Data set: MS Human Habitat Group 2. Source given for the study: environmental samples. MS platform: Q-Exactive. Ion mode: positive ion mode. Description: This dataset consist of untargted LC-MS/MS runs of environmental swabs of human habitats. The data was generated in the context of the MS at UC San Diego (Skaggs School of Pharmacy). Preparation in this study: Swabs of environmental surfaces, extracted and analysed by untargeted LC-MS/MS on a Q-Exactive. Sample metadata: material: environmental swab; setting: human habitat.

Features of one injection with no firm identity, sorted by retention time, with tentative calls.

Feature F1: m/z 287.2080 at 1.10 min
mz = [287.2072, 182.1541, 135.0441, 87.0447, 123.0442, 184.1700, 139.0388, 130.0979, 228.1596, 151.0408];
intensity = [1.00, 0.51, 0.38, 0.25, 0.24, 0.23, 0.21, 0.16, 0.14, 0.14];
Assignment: Low-mass fragments fit 87.0447 C4H7O2+. Formula: undetermined. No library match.

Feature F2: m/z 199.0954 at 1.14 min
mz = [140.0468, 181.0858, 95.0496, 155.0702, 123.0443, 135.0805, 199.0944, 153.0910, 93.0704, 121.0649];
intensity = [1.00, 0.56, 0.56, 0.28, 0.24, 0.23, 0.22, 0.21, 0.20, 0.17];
ann = ["C7H8O3+•", "C10H13O3+ (loss of H2O)", "C6H7O+", "C8H11O3+ (loss of C2H4O)", "C7H7O2+ (loss of C3H8O2)", "C9H11O+ (loss of CH2O2 + H2O)", "precursor", "C9H13O2+ (loss of CH2O2)", "C7H9+", "C8H9O+ (loss of C2H6O3)"]
Assignment: Tentative composition C10H15O4+. This scan alone may not settle the call.

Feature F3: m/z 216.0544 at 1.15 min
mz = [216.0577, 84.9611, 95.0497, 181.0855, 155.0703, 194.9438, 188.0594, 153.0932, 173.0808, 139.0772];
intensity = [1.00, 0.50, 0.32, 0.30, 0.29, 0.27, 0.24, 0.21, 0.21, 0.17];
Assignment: Mass differences fit CO to 188.0594. Low-mass fragments fit 155.0703 C8H11O3+, 95.0497 C6H7O+. Formula: undetermined. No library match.

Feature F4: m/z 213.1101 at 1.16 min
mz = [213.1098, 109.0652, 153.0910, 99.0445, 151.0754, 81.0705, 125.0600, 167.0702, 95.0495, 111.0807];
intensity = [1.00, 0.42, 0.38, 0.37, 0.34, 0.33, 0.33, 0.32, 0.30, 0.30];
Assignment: Tentative composition C9H18NaO4+. The call may need more than this one scan.

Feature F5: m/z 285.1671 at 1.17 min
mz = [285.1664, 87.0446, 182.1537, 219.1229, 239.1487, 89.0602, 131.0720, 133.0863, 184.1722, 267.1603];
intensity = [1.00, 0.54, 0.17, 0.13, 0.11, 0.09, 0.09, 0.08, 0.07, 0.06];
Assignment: Low-mass fragments fit 133.0863 C6H13O3+, 89.0602 C4H9O2+, 87.0446 C4H7O2+. Often a marker: 133.0863 (polyethylene glycol unit), 89.0602 (polyethylene glycol unit); isomers are possible. Formula: undetermined. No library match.

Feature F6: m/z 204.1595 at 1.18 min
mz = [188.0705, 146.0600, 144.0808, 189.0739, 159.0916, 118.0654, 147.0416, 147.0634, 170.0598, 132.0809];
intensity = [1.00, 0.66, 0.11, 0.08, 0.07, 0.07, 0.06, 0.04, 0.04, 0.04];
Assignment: Tentative composition C10H22NO3+. The call may need more than this one scan. Some main peaks are unassigned, so the spectrum may be mixed.

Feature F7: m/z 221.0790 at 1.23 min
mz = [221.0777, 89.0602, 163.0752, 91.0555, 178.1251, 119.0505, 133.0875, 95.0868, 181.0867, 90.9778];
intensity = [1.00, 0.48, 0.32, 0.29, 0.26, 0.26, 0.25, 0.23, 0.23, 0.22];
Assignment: Tentative composition C10H14NaO4+. This ion alone may not settle the call.

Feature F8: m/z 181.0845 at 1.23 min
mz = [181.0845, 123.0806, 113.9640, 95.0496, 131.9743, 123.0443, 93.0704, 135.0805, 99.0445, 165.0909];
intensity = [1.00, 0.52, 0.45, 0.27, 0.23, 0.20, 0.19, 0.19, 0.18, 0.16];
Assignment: Mass differences fit CH2O2 to 135.0805. Low-mass fragments fit 135.0805 C9H11O+, 123.0806 C8H11O+, 123.0443 C7H7O2+, 99.0445 C5H7O2+, 95.0496 C6H7O+, 93.0704 C7H9+. Formula: undetermined. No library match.
